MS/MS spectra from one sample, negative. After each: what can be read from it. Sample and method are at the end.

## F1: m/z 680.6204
140.010 ... 20; 224.210 ... 33; 238.228 ... 48; 263.237 ... 20; 335.337 ... 26; 336.336 ... 29; 351.370 ... 30; 353.123 ... 22; 353.350 ... 28; 354.357 ... 21; 378.374 ... 223 "C25H48NO-"; 379.381 ... 41; 392.393 ... 35; 394.367 ... 22; 409.039 ... 24; 529.097 ... 25; 586.593 ... 39; 602.593 ... 85; 634.615 ... 999 "C41H80NO3- (CH2O2 lost)"; 635.619 ... 370; 636.620 ... 58; 636.636 ... 30; 680.626 ... 107 "precursor"
The ion is C42H82NO5-. This scan alone may not settle the call. Observed at 9.9 min. Collision energy 15.

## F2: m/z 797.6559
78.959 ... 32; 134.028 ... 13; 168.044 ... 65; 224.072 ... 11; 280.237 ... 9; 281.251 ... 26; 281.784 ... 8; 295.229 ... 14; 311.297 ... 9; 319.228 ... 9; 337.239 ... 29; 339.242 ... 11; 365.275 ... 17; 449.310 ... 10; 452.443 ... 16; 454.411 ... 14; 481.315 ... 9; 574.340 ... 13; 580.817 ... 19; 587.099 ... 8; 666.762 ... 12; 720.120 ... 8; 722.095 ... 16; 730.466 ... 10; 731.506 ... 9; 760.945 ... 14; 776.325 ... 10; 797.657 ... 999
Ion formula probably C46H90N2O6P-. This scan alone may not settle the call. Observed at 10.3 min. Collision energy 15.

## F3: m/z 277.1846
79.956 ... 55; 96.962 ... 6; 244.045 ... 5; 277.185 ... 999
C14H29O3S-; most likely C14H30O3S as [M-H]-. No structure assigned. This scan alone may not settle the call. Observed at 10.3 min. Collision energy 15.
Ranked candidates for C14H30O3S [M-H]-: tetradecane-1-sulfonic acid, CCCCCCCCCCCCCCS(=O)(=O)O, p=0.42; tetradecane-6-sulfonic acid, CCCCCCCCC(CCCCC)S(=O)(=O)O, p=0.03; tetradecane-5-sulfonic acid, CCCCCCCCCC(CCCC)S(=O)(=O)O, p=0.03; other, p=0.52

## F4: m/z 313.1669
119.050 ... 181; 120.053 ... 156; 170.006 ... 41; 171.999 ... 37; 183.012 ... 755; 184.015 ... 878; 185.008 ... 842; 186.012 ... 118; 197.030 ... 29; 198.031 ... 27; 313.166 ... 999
The ion is C17H27O3S-. What was isolated is the M+2 isotope of that ion. Observed at 10.3 min. Collision energy 15.

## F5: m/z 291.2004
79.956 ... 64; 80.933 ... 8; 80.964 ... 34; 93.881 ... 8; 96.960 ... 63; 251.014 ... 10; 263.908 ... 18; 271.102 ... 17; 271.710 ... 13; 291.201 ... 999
The ion is C15H31O3S-. This scan alone may not settle the call. Observed at 10.3 min. Collision energy 15.

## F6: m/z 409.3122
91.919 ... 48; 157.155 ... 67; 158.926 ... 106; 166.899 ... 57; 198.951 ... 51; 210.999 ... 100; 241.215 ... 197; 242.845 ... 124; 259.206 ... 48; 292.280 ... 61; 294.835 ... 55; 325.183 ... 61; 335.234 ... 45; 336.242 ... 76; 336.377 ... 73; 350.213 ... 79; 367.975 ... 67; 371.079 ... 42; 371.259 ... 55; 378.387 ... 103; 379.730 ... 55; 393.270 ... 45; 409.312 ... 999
Ion formula probably C28H41O2-. This scan alone may not settle the call. Observed at 10.3 min. Collision energy 15.

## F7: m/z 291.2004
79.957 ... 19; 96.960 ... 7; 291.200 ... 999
C15H31O3S-; most likely C15H32O3S as [M-H]-. No structure assigned. Likely class: Organic sulfonic acids and derivatives. This scan alone may not settle the call. Observed at 10.4 min. Collision energy 15.
Ranked candidates for C15H32O3S [M-H]-: pentadecane-1-sulfonic acid, CCCCCCCCCCCCCCCS(=O)(=O)O, p=0.30; pentadecane-4-sulfonic acid, CCCCCCCCCCCC(CCC)S(=O)(=O)O, p=0.03; other, p=0.67

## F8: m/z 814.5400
123.116 ... 31; 168.045 ... 38 "C11H6NO-"; 178.131 ... 25; 219.145 ... 44; 249.184 ... 39; 259.246 ... 55; 267.746 ... 41; 271.101 ... 41; 279.233 ... 471 "C18H31O2-"; 279.717 ... 29; 280.235 ... 175; 281.241 ... 33; 281.248 ... 27 "C18H33O2-"; 283.243 ... 438 "C21H31-"; 303.233 ... 249 "C20H31O2-"; 304.240 ... 41; 305.240 ... 69; 309.221 ... 34 "C22H29O-"; 327.232 ... 274 "C22H31O2-"; 328.235 ... 136; 497.312 ... 26; 504.308 ... 39; 681.497 ... 33; 757.628 ... 50; 764.531 ... 63; 766.207 ... 38; 766.540 ... 29; 814.540 ... 999 "precursor"
[M-H]- of C47H78NO8P; a weak lead is CCC=CCC=CCC=CCC=CCC=CCC=CCCC(=O)OCC(COP(=O)(O)OCCN(C)C)OC(=O)CCCCCCCC=CCC=CCCCCC or something close to it. Observed at 10.6 min. Collision energy 15.
Ranked candidates for C47H78NO8P [M-H]-: CCC=CCC=CCC=CCC=CCC=CCC=CCCC(=O)OCC(COP(=O)(O)OCCN(C)C)OC(=O)CCCCCCCC=CCC=CCCCCC, p=0.15; CCC=CCC=CCC=CCC=CCC=CCC=CCCC(=O)OC(COC(=O)CCCCCCCC=CCC=CCCCCC)COP(=O)(O)OCCN(C)C, p=0.14; other, p=0.71

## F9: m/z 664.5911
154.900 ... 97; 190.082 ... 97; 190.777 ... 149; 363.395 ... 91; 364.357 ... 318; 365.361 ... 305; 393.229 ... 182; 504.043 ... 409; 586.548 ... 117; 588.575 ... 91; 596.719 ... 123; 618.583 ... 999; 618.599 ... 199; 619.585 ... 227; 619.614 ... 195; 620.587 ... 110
Ion formula probably C41H78NO5-. Observed at 10.8 min. Collision energy 15.

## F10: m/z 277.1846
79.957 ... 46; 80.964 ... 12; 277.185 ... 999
C14H29O3S-; most likely C14H30O3S as [M-H]-. No structure assigned. Likely class: Organic sulfonic acids and derivatives. Observed at 10.8 min. Collision energy 15.
Ranked candidates for C14H30O3S [M-H]-: tetradecane-1-sulfonic acid, CCCCCCCCCCCCCCS(=O)(=O)O, p=0.28; tetradecane-6-sulfonic acid, CCCCCCCCC(CCCCC)S(=O)(=O)O, p=0.03; tetradecane-5-sulfonic acid, CCCCCCCCCC(CCCC)S(=O)(=O)O, p=0.03; other, p=0.66

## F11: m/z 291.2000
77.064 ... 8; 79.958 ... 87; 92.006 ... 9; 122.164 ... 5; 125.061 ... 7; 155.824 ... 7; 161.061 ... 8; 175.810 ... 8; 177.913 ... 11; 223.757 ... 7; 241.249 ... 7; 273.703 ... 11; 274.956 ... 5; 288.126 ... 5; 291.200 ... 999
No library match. Candidate ion formulas, none certain: C15H31O3S- 0.15. Observed at 11.0 min. Collision energy 15.

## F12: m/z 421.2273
80.965 ... 75 "HO3S-"; 227.129 ... 10 "C12H19O4-"; 291.090 ... 7 "C12H19O6S-"; 421.227 ... 999 "precursor"
[M-H]- of C20H38O7S; best candidate, uncertain: Docusate, CCCCC(CC)COC(=O)CC(C(=O)OCC(CC)CCCC)S(=O)(=O)O. Likely class: Fatty Acyls. Observed at 11.6 min. Collision energy 15.
Ranked candidates for C20H38O7S [M-H]-: Docusate, CCCCC(CC)COC(=O)CC(C(=O)OCC(CC)CCCC)S(=O)(=O)O, p=0.52; CC(COC(=O)CC(C(=O)OCC(C)CC(C)(C)C)S(=O)(=O)O)CC(C)(C)C, p=0.09; 1,4-dioctoxy-1,4-dioxobutane-2-sulfonic acid, CCCCCCCCOC(=O)CC(C(=O)OCCCCCCCC)S(=O)(=O)O, p=0.07; CC(C)CCCC(C)OC(=O)CC(C(=O)OC(C)CCCC(C)C)S(=O)(=O)O, p=0.04; 1,4-di(octan-4-yloxy)-1,4-dioxobutane-2-sulfonic acid, CCCCC(CCC)OC(=O)CC(C(=O)OC(CCC)CCCC)S(=O)(=O)O, p=0.04; other, p=0.24

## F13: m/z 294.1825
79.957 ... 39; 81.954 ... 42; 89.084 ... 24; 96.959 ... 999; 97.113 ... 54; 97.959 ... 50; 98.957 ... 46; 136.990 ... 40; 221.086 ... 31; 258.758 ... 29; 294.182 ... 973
C14H29O4S-; most likely C14H30O4S as [M-H]-. No structure assigned. What was isolated is the M+1 isotope of that ion. Observed at 11.8 min. Collision energy 15.

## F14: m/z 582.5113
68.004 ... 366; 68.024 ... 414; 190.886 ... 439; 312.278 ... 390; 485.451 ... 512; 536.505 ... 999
Ion formula probably C35H68NO5-. Some main peaks are unassigned, so the spectrum may be mixed. Observed at 12.2 min. Collision energy 15.

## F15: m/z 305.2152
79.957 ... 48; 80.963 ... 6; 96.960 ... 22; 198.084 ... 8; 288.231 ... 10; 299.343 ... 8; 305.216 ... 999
The ion is C16H33O3S-. This scan alone may not settle the call. Observed at 12.3 min. Collision energy 15.

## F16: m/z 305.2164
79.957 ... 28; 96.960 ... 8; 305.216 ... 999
C16H33O3S-; most likely C16H34O3S as [M-H]-. No structure assigned. Likely class: Organic sulfonic acids and derivatives. This scan alone may not settle the call. Observed at 12.4 min. Collision energy 15.
Ranked candidates for C16H34O3S [M-H]-: 1-Hexadecanesulfonic acid, CCCCCCCCCCCCCCCCS(=O)(=O)O, p=0.42; 2-hexyldecane-1-sulfonic acid, CCCCCCCCC(CCCCCC)CS(=O)(=O)O, p=0.04; 2-methylpentadecane-1-sulfonic acid, CCCCCCCCCCCCCC(C)CS(=O)(=O)O, p=0.03; other, p=0.51

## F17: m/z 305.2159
79.957 ... 35; 239.238 ... 8 "C16H31O- (H2O2S lost)"; 305.216 ... 999 "precursor"
Likely 1-Hexadecanesulfonic acid, CCCCCCCCCCCCCCCCS(=O)(=O)O or a close isomer (C16H34O3S, [M-H]-). This scan alone may not settle the call. Observed at 12.5 min. Collision energy 15.
Ranked candidates for C16H34O3S [M-H]-: 1-Hexadecanesulfonic acid, CCCCCCCCCCCCCCCCS(=O)(=O)O, p=0.75; other, p=0.25

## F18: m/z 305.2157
79.957 ... 40; 80.965 ... 6 "HO3S-"; 305.216 ... 999 "precursor"
Likely 1-Hexadecanesulfonic acid, CCCCCCCCCCCCCCCCS(=O)(=O)O or a close isomer (C16H34O3S, [M-H]-). Likely class: Organic sulfonic acids and derivatives. Observed at 12.7 min. Collision energy 15.
Ranked candidates for C16H34O3S [M-H]-: 1-Hexadecanesulfonic acid, CCCCCCCCCCCCCCCCS(=O)(=O)O, p=0.80; other, p=0.20

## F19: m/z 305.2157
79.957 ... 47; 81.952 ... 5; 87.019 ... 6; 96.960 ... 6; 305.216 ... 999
[M-H]- of C16H34O3S; a weak lead is 1-Hexadecanesulfonic acid, CCCCCCCCCCCCCCCCS(=O)(=O)O or something close to it. Observed at 13.3 min. Collision energy 15.
Ranked candidates for C16H34O3S [M-H]-: 1-Hexadecanesulfonic acid, CCCCCCCCCCCCCCCCS(=O)(=O)O, p=0.56; other, p=0.44

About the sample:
Acquired on: Waters SYNAPT G2-S
